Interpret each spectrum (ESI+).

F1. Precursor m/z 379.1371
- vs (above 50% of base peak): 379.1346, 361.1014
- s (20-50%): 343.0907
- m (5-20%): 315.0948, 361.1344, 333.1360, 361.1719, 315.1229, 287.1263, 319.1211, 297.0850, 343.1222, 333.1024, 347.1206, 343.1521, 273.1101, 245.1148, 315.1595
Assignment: Mass differences fit CH2O2 + H2O to 315.1229. Retention time: 5.7 min.

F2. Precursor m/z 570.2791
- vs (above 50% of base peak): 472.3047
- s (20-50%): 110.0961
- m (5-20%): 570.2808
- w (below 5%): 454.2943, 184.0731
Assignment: Mass differences fit H3PO4 to 472.3047. Low-mass fragments fit 110.0961 C7H12N+. Retention time: 9.0 min.

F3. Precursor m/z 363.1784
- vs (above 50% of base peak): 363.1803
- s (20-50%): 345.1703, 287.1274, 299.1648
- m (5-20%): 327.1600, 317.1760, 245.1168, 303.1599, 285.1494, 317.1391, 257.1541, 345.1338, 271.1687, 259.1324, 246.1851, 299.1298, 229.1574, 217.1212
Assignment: Composition C20H27O6+; not identified further. A better scan would help confirm this. Retention time: 9.3 min.

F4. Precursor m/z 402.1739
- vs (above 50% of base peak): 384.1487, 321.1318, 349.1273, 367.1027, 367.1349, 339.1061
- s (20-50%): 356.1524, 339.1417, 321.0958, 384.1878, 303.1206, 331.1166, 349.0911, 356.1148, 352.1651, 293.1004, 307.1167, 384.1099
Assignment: Ion formula probably C18H28NO9+. Another ion of the same compound would help confirm this. Retention time: 4.9 min.

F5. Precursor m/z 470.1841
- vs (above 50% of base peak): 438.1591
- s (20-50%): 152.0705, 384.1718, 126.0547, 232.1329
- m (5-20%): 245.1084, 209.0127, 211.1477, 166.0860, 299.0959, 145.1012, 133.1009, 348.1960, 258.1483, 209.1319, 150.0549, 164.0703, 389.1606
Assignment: Mass differences fit CH4O to 438.1591. Low-mass fragments fit 166.0860 C9H12NO2+, 152.0705 C8H10NO2+, 145.1012 C11H13+, 133.1009 C10H13+, 126.0547 C6H8NO2+. Retention time: 8.6 min.

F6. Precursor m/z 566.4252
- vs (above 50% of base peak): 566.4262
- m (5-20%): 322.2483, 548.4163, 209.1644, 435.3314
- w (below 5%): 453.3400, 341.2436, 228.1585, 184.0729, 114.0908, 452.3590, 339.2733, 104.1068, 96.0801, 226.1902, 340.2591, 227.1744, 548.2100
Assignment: Tentatively O=C1CCCCCNC(=O)CCCCCNC(=O)CCCCCNC(=O)CCCCCNC(=O)CCCCCN1 (C30H55N5O5, [M+H]+). Retention time: 7.7 min.
Candidates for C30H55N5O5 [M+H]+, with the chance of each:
  O=C1CCCCCNC(=O)CCCCCNC(=O)CCCCCNC(=O)CCCCCNC(=O)CCCCCN1 (0.56)
  something else (0.44)
Fragment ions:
  96.0801 = C6H10N+
  104.1068 = C5H14NO+
  114.0908 = C6H12NO+
  209.1644 = C12H21N2O+
  226.1902 = C12H24N3O+
  227.1744 = C12H23N2O2+
  228.1585 = C12H22NO3+
  322.2483 = C18H32N3O2+
  339.2733 = C18H35N4O2+
  340.2591 = C18H34N3O3+
  341.2436 = C18H33N2O4+
  435.3314 = C24H43N4O3+
  452.3590 = C24H46N5O3+
  548.4163 = C30H54N5O4+ loss of H2O
  566.4262 = C30H56N5O5+ (precursor)

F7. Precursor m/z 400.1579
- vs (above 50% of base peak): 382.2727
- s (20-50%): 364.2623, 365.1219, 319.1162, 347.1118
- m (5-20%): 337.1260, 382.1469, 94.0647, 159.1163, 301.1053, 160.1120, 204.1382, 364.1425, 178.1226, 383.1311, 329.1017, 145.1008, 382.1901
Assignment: Composition C18H26NO9+; not identified further. Retention time: 3.8 min.

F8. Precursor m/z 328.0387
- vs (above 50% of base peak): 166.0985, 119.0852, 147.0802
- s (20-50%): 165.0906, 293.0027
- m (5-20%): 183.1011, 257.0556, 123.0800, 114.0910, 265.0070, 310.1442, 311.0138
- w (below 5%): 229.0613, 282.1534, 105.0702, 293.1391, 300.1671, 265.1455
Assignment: Candidate ion formulas, none certain: C14H15ClNO4S+ 0.14. Mass differences fit H2O + NH3 to 293.0027. Low-mass fragments fit 123.0800 C8H11O+, 119.0852 C9H11+, 114.0910 C6H12NO+. Retention time: 9.4 min.

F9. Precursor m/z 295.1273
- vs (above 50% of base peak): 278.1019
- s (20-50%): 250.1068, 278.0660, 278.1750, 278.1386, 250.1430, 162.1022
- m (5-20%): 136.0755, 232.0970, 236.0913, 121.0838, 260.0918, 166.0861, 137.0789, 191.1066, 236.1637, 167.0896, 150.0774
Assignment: Ion C14H19N2O5+, likely [M+H]+ of C14H18N2O5; structure open. Retention time: 2.9 min.
Fragment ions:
  136.0755 = C8H10NO+
  166.0861 = C9H12NO2+
  191.1066 = C12H15O2+
  232.0970 = C13H14NO3+ loss of CH5NO2
  236.0913 = C12H14NO4+ loss of C2H5NO
  250.1068 = C13H16NO4+ loss of CH3NO
  260.0918 = C14H14NO4+ loss of H2O + NH3
  278.1019 = C14H16NO5+ loss of NH3

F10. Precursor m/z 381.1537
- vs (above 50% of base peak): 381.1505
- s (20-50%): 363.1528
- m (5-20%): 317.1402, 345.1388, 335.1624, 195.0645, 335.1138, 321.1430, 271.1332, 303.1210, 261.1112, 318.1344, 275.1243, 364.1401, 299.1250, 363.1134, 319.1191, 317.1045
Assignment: Mass differences fit C2H6O to 335.1138. Retention time: 5.4 min.

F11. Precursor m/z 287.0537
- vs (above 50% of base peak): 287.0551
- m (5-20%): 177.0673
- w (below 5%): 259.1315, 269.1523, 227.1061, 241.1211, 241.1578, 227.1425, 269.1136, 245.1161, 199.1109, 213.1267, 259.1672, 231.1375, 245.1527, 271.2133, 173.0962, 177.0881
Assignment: No annotation. Retention time: 9.3 min.

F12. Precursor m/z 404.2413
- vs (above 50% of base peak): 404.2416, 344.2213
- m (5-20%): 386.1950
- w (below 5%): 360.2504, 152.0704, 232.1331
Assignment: Ion formula probably C23H34NO5+. Retention time: 7.9 min.
Fragment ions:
  344.2213 = C21H30NO3+ loss of C2H4O2
  404.2416 = C23H34NO5+ (precursor)

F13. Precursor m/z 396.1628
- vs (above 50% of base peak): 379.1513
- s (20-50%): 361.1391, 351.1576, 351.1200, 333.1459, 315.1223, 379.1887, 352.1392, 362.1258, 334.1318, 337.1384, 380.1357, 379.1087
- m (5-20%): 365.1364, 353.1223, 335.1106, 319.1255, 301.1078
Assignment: Unassigned. Retention time: 4.3 min.

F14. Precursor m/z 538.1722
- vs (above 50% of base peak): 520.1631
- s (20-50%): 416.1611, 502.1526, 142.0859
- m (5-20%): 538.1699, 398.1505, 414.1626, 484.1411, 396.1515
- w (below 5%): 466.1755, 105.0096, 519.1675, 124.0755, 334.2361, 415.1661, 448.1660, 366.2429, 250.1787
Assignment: Mass differences fit H2O to 520.1631, 2 H2O to 502.1526. Low-mass fragments fit 142.0859 C7H12NO2+. Retention time: 9.0 min.

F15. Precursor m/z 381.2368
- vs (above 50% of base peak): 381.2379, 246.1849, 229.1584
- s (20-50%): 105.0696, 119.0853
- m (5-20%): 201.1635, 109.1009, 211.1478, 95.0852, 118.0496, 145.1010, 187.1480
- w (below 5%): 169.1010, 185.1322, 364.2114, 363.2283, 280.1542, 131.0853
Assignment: Candidate ion formulas, none certain: C20H33N2O5+ 0.64. If right, neutral C20H32N2O5, [M+H]+. Under C20H33N2O5+: fragment formulas: 246.1849 C16H24NO+, 229.1584 C16H21O+, 201.1635 C15H21+, 187.1480 C14H19+, 185.1322 C14H17+, 169.1010 C13H13+, 145.1010 C11H13+, 119.0853 C9H11+, 118.0496 C4H8NO3+, 109.1009 C8H13+, 105.0696 C8H9+, 95.0852 C7H11+. Retention time: 7.3 min.

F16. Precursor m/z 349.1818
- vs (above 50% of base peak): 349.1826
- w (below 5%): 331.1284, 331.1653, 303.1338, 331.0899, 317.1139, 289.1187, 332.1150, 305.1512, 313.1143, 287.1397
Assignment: Composition C14H30NaO8+; not identified further. Another ion of the same compound would help confirm this. Retention time: 3.1 min.

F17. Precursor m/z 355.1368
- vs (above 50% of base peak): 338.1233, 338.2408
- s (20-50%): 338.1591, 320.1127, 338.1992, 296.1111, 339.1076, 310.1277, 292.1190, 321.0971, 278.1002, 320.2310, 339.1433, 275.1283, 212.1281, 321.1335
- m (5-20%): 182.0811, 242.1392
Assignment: Not annotated. Retention time: 3.6 min.

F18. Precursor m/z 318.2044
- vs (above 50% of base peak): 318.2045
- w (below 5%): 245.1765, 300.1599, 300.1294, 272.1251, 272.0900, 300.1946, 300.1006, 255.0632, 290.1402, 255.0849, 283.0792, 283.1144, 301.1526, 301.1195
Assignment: Ion formula probably C19H28NO3+. Retention time: 3.8 min.

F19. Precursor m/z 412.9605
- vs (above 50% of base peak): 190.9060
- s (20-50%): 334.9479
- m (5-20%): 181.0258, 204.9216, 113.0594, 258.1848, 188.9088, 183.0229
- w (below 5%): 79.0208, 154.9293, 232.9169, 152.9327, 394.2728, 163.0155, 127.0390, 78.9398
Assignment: Reads as inorganic or metal-containing ion. Retention time: 8.3 min.

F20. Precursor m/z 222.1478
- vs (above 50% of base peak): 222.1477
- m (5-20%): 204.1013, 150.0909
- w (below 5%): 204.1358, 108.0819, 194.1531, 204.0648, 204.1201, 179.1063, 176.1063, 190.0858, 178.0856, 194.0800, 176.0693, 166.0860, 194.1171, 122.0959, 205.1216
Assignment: Ion formula probably C13H20NO2+. The call may need more than this one scan. Retention time: 2.7 min.

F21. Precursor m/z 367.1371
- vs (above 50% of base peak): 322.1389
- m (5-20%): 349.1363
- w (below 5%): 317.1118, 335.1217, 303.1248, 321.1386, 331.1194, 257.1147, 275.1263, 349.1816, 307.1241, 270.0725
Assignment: Ion C18H23O8+, likely [M+H]+ of C18H22O8; structure open. A better scan would help confirm this. Retention time: 5.2 min.
Fragment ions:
  322.1389 = C17H22O6+•

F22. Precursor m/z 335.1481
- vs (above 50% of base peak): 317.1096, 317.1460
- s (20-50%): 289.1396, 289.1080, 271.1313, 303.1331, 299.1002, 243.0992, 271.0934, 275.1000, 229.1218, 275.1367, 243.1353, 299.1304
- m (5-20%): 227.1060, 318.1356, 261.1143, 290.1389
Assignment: Mass differences fit C2H6O to 289.1080. Retention time: 5.1 min.

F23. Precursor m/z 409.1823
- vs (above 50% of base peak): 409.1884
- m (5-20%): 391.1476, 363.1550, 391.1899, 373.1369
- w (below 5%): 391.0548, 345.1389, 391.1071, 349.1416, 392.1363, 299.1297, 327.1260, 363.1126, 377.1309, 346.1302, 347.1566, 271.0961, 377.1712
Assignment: Not annotated. Retention time: 4.3 min.

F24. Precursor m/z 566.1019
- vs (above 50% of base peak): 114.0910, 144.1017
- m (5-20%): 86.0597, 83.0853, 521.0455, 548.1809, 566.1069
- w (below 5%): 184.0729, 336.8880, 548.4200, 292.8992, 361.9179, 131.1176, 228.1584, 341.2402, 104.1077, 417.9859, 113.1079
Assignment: Low-mass fragments fit 144.1017 C7H14NO2+, 114.0910 C6H12NO+, 86.0597 C4H8NO+, 83.0853 C6H11+. Retention time: 8.5 min.

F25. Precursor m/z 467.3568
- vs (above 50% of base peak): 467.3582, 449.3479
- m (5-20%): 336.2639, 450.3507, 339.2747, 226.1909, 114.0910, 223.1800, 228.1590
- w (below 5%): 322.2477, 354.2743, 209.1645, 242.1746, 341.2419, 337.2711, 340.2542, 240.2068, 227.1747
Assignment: Ion C25H47N4O4+, likely [M+H]+ of C25H46N4O4; structure open. Retention time: 6.7 min.
Candidates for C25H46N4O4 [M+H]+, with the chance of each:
  O=C1CCCCCCNC(=O)CCCCCNC(=O)CCCCCNC(=O)CCCCCN1 (in silico) (0.18)
  something else (0.82)
Fragment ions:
  114.0910 = C6H12NO+
  209.1645 = C12H21N2O+
  223.1800 = C13H23N2O+
  226.1909 = C12H24N3O+
  228.1590 = C12H22NO3+
  242.1746 = C13H24NO3+
  322.2477 = C18H32N3O2+
  336.2639 = C19H34N3O2+
  339.2747 = C18H35N4O2+
  354.2743 = C19H36N3O3+
  449.3479 = C25H45N4O3+ loss of H2O
  467.3582 = C25H47N4O4+ (precursor)

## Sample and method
Source given for the study: environmental samples
Mass spectrometer: LTQ Orbitrap Elite
Study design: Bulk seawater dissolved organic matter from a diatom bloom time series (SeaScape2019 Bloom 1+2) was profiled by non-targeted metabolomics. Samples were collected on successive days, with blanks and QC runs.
Material: bulk seawater dissolved organic matter
Extract: solid phase extraction, PPL 200 mg
Study: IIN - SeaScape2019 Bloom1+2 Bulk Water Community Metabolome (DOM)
